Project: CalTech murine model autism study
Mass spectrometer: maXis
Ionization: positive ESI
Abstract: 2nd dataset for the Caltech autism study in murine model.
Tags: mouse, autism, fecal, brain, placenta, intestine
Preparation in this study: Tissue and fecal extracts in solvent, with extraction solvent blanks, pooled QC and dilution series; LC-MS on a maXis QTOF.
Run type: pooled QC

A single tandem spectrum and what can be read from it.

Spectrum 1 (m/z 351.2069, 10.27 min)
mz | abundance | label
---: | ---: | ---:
184.0714 | 3 | 
207.1023 | 3 | 
223.0931 | 4 | 
224.0704 | 4 | C14H10NO2+
225.0829 | 3 | 
235.0867 | 4 | C15H11N2O+
238.0704 | 18 | 
239.0810 | 27 | C14H11N2O2+
240.0900 | 4 | 
248.0677 | 3 | 
251.0799 | 15 | C15H11N2O2+
252.0890 | 17 | 
265.0878 | 4 | 
277.1131 | 3 | 
294.1324 | 3 | 
294.1444 | 4 | 
322.1710 | 8 | 
351.2058 | 100 | C22H27N2O2+ (precursor)
Result: C22H27N2O2+; most likely C22H26N2O2 as [M+H]+. No structure assigned. Class: Anthracenes. (p = 0.83).
Possible structures for C22H26N2O2 [M+H]+ (probability): 1,4-Bis(butylamino)anthracene-9,10-dione, CCCCNc1ccc(NCCCC)c2c1C(=O)c1ccccc1C2=O: 0.15; 1,5-bis(butylamino)anthracene-9,10-dione, CCCCNc1cccc2c1C(=O)c1cccc(NCCCC)c1C2=O: 0.08; 1-amino-4-(octylamino)anthracene-9,10-dione, CCCCCCCCNc1ccc(N)c2c1C(=O)c1ccccc1C2=O: 0.06; 1,8-bis(butylamino)anthracene-9,10-dione, CCCCNc1cccc2c1C(=O)c1c(NCCCC)cccc1C2=O: 0.03; something else: 0.68
